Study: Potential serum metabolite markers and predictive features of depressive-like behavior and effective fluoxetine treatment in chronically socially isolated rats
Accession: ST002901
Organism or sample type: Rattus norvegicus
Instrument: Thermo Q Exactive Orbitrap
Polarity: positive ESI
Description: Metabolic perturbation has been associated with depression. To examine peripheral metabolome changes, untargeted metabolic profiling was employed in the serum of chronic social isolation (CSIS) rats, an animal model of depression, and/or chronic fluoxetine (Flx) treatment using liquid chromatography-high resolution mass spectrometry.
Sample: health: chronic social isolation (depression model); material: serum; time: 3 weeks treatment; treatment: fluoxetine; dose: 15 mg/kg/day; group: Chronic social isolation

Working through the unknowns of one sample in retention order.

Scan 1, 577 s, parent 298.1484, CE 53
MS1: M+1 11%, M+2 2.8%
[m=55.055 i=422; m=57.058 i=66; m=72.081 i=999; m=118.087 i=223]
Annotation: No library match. Candidate ion formulas, none certain: C11H24NO8+ (score 0.74, explains 100%). Assuming C11H24NO8+: main product ions: 118.087 C5H12NO2+, 72.081 C4H10N+, 55.055 C4H7+. Neutral losses: C6H12O6 to 118.087.

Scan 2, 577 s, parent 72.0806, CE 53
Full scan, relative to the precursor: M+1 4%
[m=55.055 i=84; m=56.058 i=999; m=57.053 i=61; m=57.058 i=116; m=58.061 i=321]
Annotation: Ion formula C4H10N+; adduct and structure open. May be an in-source fragment. Some main peaks are unassigned, so the spectrum may be mixed.

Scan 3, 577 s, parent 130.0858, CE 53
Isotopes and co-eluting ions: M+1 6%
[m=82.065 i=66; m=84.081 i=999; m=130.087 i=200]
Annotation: Likely formula C6H11NO2 ([M+H]+, ion C6H12NO2+). Class: Carboxylic acids and derivatives.
Possible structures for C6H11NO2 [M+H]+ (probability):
12% N-Methyl-L-proline, CN1CCCC1C(=O)O
88% not listed
Peak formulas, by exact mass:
82.065 C5H8N+
84.081 C5H10N+
130.087 C6H12NO2+ precursor

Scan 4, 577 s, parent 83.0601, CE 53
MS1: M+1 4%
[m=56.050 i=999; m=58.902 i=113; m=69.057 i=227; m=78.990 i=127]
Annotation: Likely formula C4H6N2 ([M+H]+, ion C4H7N2+).
Possible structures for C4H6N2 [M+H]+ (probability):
41% Fomepizole, Cc1cn[nH]c1
12% 1-Methylimidazole, Cn1ccnc1
6% 4-methylimidazole, Cc1cnc[nH]1
41% not listed
Peak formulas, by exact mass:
56.050 C3H6N+

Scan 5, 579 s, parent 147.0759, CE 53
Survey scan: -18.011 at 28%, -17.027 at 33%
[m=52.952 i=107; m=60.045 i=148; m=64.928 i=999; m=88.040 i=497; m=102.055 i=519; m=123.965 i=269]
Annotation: [M+H]+ of C5H10N2O3; best candidate, uncertain: Asparagine methyl ester, COC(=O)C(N)CC(N)=O. Some main peaks are unassigned, so the spectrum may be mixed.

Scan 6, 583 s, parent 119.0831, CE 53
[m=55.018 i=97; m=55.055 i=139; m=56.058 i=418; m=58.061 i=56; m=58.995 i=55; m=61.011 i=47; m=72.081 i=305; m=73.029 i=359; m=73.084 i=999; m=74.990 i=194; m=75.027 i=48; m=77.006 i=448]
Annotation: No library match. No confident formula. The spectrum may be mixed.

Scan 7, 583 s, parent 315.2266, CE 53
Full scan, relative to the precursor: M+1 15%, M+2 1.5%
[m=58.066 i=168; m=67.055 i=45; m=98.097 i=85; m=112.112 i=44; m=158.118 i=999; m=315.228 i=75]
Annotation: Possibly a dimer of the ion at 158.118. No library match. Candidate ion formulas, none certain: C16H31N2O4+ (score 0.87, explains 100%). If right, neutral C16H30N2O4, [M+H]+. Assuming C16H31N2O4+: assigned ions: 158.118 C8H16NO2+, 112.112 C7H14N+, 98.097 C6H12N+, 67.055 C5H7+, 58.066 C3H8N+.

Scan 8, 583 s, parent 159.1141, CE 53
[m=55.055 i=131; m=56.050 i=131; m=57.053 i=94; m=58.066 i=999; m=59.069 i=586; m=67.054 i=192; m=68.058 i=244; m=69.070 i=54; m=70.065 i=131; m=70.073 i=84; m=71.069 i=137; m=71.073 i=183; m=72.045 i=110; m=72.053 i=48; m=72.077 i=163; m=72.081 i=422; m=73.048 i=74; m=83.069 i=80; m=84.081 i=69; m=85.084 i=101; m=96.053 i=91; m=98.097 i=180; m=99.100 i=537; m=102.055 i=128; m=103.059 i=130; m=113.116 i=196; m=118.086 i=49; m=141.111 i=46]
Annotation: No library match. No confident formula. The spectrum may be mixed.

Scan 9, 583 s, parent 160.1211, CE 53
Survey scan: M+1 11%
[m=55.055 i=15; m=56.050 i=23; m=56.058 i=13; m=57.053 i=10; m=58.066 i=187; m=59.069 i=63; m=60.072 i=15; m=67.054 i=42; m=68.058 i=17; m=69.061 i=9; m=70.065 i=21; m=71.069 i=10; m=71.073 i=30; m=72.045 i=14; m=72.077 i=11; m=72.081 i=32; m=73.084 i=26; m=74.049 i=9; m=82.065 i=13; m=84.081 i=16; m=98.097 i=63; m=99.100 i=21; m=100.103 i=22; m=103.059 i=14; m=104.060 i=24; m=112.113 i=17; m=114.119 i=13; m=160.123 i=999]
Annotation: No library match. No confident formula. Neutral losses: C4H8 to 104.060.

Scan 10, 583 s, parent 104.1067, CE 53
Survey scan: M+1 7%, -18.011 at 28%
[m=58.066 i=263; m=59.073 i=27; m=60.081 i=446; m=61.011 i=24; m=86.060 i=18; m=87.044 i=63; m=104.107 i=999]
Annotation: Tentatively Choline, C[N+](C)(C)CCO or a related isomer (C5H14NO, [M]+). Class: Organonitrogen compounds.
Possible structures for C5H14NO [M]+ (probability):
47% Choline, C[N+](C)(C)CCO
53% not listed
Peak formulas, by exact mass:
58.066 C3H8N+
60.081 C3H10N+
104.107 C5H14NO+ precursor

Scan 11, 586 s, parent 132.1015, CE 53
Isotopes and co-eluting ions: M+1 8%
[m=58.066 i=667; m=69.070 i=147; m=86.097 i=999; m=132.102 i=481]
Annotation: Likely formula C6H13NO2 ([M+H]+, ion C6H14NO2+).
Possible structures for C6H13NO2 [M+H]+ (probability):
16% Alanine betaine, CC(C(=O)[O-])[N+](C)(C)C
6% Leucine, CC(C)CC(N)C(=O)O
6% Isoleucine, CCC(C)C(N)C(=O)O
72% not listed
Peak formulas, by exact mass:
58.066 C3H8N+
69.070 C5H9+
86.097 C5H12N+
132.102 C6H14NO2+ precursor

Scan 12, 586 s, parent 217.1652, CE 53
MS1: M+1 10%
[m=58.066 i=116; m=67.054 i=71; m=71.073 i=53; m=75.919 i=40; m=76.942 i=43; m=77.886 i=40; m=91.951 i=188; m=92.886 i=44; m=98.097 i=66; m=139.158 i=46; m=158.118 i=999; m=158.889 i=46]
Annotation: Ion formula probably C9H21N4O2+.
Possible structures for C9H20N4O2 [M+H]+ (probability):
9% COC(=O)C(CCCN=C(N)N)N(C)C
4% 6-(diaminomethylideneamino)-2-(dimethylamino)hexanoic acid, CN(C)C(CCCCN=C(N)N)C(=O)O
87% not listed
Peak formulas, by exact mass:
58.066 C3H8N+
67.054 C5H7+
98.097 C6H12N+
158.118 C8H16NO2+

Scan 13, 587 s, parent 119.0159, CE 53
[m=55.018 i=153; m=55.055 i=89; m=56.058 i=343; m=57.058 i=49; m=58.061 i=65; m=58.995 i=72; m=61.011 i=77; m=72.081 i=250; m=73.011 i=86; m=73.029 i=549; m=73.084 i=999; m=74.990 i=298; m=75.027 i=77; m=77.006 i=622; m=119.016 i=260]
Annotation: Ion formula C4H7O2S+; adduct and structure open. Another ion of the same compound would help confirm this. The spectrum may be mixed.
Peak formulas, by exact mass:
55.018 C3H3O+
55.055 C4H7+
58.995 C2H3S+
61.011 C2H5S+
73.011 C3H5S+
73.029 C3H5O2+
74.990 C2H3OS+
75.027 C3H7S+
77.006 C2H5OS+
119.016 C4H7O2S+ precursor

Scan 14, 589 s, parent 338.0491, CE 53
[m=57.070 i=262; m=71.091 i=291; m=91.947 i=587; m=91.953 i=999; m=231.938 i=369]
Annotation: Reads as inorganic or metal-containing ion.

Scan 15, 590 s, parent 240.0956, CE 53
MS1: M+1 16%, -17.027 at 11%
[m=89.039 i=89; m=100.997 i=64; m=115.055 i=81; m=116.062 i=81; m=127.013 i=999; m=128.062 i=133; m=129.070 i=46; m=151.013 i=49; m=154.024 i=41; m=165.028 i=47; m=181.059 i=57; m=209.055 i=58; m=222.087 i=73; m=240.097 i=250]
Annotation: Ion formula C13H17ClNO+; adduct and structure open. What was isolated is the M+2 isotope of that ion.

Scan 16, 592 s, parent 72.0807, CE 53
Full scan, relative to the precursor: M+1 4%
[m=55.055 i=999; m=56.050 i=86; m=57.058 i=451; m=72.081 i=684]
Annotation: Likely formula C4H9N ([M+H]+, ion C4H10N+).
Possible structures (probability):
25% Pyrrolidine, C1CCNC1 as [M+H]+
5% 1-amino-2-methylpropan-2-ol, CC(C)(O)CN as [M+H-H2O]+
70% not listed
Peak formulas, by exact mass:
55.055 C4H7+
56.050 C3H6N+
72.081 C4H10N+ precursor

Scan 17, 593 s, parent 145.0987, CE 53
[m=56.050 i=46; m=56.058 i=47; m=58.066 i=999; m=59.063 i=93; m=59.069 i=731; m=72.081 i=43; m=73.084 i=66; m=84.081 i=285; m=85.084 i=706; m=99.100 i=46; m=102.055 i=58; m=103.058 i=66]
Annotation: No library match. No confident formula. The spectrum may be mixed.

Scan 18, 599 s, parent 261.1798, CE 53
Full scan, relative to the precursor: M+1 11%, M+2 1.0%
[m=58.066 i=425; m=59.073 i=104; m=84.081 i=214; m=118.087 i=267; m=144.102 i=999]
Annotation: Ion formula probably C12H25N2O4+.
Peak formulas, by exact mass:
58.066 C3H8N+
84.081 C5H10N+
118.087 C5H12NO2+
144.102 C7H14NO2+

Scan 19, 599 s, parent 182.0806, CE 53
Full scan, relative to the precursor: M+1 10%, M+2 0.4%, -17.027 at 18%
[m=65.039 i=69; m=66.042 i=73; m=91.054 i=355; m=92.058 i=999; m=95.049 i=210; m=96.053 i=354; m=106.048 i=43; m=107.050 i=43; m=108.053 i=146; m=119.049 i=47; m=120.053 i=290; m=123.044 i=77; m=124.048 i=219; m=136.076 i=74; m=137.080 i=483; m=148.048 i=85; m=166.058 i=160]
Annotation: Ion formula C9H12NO3+; adduct and structure open. Some main peaks are unassigned, so the spectrum may be mixed.
